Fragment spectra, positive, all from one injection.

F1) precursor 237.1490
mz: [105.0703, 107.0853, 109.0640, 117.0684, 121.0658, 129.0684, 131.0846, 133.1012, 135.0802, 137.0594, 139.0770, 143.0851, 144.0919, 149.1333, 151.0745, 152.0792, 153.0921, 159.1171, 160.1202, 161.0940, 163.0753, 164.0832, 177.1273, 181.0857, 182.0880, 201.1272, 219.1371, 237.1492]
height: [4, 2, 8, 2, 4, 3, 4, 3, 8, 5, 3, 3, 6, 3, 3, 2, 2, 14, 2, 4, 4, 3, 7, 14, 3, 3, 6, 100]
ann: ["C8H9+", "C8H11+", "C7H9O+", null, "C8H9O+", null, "C10H11+", "C10H13+", "C9H11O+", "C8H9O2+", null, "C11H11+", null, "C11H17+", "C9H11O2+", null, null, "C12H15+", null, null, "C10H11O2+", "C10H12O2+•", "C12H17O+", "C10H13O3+", null, "C14H17O+", "C14H19O2+", "C14H21O3+ (precursor)"]
What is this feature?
Ion C14H21O3+, likely [M+H]+ of C14H20O3; structure open. Confidence 0.85. Retention 3.0 min.

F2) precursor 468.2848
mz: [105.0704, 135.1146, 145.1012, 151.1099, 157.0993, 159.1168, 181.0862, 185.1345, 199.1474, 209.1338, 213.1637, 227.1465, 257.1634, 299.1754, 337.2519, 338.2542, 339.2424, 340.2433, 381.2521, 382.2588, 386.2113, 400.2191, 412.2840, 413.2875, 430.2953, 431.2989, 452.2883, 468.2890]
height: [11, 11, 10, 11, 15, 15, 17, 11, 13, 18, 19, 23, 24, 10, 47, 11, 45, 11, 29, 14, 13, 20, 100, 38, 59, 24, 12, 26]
ann: ["C8H9+", null, "C11H13+", "C8H13N3+•", null, "C12H15+", "C10H13O3+", null, "C15H19+", null, "C16H21+", null, "C16H21N2O+", "C18H23N2O2+", "C24H33O+", null, "C22H31N2O+", null, "C24H33N2O2+", "C24H34N2O2+•", "C26H28NO2+", null, "C26H38NO3+", null, null, null, null, "C27H38N3O4+ (precursor)"]
What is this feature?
Ion formula probably C27H38N3O4+. Another ion of the same compound would help confirm this. Confidence 0.52. Retention 3.1 min.

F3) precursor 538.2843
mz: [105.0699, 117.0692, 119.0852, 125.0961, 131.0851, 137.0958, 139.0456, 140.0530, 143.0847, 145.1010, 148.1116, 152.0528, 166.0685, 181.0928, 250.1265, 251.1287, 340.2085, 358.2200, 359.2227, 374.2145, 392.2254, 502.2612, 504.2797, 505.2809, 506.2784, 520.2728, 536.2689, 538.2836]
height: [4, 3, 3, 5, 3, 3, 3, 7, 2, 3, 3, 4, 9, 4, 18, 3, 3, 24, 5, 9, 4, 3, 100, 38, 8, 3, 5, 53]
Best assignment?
Ion formula probably C28H44NO7S+. Retention 3.0 min.

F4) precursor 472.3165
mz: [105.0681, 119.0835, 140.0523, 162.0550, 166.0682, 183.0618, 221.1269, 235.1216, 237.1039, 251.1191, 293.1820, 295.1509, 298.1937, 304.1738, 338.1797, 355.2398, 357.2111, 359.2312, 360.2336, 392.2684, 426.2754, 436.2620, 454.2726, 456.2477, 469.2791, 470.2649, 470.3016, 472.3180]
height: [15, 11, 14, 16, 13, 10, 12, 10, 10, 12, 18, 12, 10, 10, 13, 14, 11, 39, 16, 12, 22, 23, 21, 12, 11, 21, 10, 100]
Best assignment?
Losses from the precursor: C2H6O to 426.2754. Formula: undetermined. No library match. Retention 3.1 min.

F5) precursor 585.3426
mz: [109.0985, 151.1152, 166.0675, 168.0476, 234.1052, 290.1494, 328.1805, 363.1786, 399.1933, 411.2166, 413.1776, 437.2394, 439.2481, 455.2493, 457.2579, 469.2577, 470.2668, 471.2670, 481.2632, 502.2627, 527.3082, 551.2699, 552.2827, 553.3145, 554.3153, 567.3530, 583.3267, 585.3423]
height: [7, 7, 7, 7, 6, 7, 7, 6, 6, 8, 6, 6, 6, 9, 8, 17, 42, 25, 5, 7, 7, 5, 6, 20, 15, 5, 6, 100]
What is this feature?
Losses from the precursor: CH4O to 553.3145. Formula: undetermined. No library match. Retention 3.1 min.

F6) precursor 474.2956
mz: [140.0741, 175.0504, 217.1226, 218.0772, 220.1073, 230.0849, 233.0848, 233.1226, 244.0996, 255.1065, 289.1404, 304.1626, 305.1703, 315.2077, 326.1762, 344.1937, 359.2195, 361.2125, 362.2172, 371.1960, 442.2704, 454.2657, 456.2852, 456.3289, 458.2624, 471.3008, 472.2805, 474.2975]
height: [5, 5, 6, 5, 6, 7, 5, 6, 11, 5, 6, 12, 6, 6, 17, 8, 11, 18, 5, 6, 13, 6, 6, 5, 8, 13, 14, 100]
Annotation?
Losses from the precursor: H2O to 456.2852, CH4O to 442.2704. Formula: undetermined. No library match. Retention 2.9 min.

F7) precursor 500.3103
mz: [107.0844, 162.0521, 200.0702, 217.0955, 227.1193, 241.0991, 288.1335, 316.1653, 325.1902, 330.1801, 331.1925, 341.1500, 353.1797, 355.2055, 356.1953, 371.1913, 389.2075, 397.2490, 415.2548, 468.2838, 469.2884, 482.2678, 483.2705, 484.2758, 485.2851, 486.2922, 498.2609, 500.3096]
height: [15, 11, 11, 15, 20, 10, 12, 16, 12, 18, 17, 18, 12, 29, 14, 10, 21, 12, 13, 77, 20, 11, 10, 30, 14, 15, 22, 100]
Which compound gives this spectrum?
Losses from the precursor: CH4O to 468.2838. Formula: undetermined. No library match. Retention 2.9 min.

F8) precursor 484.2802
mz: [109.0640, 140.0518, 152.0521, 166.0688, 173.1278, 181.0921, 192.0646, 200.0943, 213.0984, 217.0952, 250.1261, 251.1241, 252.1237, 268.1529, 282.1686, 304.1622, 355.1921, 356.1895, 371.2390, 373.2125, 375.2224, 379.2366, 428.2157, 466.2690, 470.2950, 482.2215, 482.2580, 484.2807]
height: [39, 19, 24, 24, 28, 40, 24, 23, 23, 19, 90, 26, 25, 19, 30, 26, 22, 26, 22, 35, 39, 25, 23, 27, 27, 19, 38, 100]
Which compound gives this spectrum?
Losses from the precursor: H2O to 466.2690, C4H8 to 428.2157. Formula: undetermined. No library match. Retention 3.0 min.

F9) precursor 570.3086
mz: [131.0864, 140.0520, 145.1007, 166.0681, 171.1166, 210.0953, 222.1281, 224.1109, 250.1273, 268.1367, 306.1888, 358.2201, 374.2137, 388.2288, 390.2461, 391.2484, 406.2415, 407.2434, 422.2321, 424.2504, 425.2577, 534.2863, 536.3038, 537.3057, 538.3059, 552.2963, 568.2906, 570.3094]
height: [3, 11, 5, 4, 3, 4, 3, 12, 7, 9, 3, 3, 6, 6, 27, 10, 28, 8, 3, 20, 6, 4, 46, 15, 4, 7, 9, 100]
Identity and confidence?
Losses from the precursor: H2O to 552.2963, C6H10O4 to 424.2504, C6H12O6 to 390.2461. Low-mass fragments fit 171.1166 C13H15+, 145.1007 C11H13+, 131.0864 C10H11+. Candidate ion formulas, none certain: C27H49NNaO8S+, score 0.39. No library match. Retention 3.0 min.

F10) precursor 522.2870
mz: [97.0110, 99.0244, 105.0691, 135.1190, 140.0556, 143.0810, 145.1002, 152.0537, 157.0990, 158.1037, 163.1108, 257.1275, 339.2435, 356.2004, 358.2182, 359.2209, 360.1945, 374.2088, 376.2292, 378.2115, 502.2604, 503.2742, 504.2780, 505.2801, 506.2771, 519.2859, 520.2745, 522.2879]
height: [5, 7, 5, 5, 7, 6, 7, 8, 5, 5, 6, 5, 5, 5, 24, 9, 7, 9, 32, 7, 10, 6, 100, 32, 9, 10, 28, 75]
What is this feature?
Losses from the precursor: H2O to 504.2780, C6H10O4 to 376.2292. Low-mass fragments fit 143.0810 C6H11N2O2+. Candidate ion formulas, none certain: C26H45NNaO6S+, score 0.31. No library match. Retention 3.0 min.

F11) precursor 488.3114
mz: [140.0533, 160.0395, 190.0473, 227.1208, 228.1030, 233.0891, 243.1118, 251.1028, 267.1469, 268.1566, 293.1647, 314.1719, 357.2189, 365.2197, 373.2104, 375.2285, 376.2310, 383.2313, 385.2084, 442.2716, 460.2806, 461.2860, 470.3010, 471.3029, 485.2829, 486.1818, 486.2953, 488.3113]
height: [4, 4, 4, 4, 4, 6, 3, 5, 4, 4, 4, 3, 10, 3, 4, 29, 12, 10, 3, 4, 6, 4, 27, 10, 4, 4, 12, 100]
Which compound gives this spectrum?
Losses from the precursor: H2O to 470.3010, C2H4 to 460.2806. Formula: undetermined. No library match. Retention 3.0 min.

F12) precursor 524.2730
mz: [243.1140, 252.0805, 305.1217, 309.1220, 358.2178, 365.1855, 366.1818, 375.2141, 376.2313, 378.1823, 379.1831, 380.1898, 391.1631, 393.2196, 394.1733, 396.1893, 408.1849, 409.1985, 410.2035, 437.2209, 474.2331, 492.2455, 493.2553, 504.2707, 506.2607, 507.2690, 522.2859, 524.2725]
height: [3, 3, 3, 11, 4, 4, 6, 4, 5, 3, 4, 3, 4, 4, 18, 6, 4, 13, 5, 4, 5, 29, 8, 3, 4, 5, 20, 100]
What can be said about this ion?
Losses from the precursor: H2O to 506.2607, CH4O to 492.2455. Formula: undetermined. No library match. Retention 3.1 min.

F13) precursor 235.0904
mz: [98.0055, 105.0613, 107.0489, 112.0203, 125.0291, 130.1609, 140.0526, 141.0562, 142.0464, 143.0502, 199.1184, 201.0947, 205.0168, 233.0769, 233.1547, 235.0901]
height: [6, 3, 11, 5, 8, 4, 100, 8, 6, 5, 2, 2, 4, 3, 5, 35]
ann: ["C4H4NS+", null, "C7H7O+", null, null, null, "C7H10NS+", null, null, null, null, null, null, null, null, "C12H15N2OS+ (precursor)"]
Best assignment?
Ion C12H15N2OS+, likely [M+H]+ of C12H14N2OS; structure open. Confidence 0.88. Retention 2.9 min.
Ranked candidates for C12H14N2OS [M+H]+: 0.06 1-[(2-propyl-1,3-thiazol-4-yl)methyl]pyridin-2-one, CCCc1nc(Cn2ccccc2=O)cs1 | 0.04 1-[(2-propyl-1,3-thiazol-4-yl)methyl]pyridin-4-one, CCCc1nc(Cn2ccc(=O)cc2)cs1 | 0.90 other

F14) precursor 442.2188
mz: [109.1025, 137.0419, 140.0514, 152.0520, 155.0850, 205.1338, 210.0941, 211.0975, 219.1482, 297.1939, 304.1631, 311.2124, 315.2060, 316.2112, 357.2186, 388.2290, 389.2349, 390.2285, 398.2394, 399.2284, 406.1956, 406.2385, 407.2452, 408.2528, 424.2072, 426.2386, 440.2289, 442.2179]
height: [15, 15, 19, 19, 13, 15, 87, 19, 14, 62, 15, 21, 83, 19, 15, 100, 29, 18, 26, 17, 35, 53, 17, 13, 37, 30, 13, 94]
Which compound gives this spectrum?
Losses from the precursor: H2O to 424.2072, 2 H2O to 406.1956. Low-mass fragments fit 155.0850 C12H11+. Formula: undetermined. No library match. Retention 3.1 min.

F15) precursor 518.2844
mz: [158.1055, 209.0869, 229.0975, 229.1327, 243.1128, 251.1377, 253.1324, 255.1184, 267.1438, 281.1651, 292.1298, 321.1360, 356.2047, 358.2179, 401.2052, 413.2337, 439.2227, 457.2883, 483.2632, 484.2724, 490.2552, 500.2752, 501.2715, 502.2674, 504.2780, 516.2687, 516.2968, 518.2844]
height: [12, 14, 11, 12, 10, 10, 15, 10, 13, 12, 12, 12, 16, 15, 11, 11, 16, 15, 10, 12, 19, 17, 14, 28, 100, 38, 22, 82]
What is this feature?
Losses from the precursor: H2O to 500.2752. Formula: undetermined. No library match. Retention 3.0 min.

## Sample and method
Source: Cyanobacteria
Mass spectrometer: maXis
Data set: Cyanobacteria Plate 32 33 34
Keywords: cyanobacterial extracts
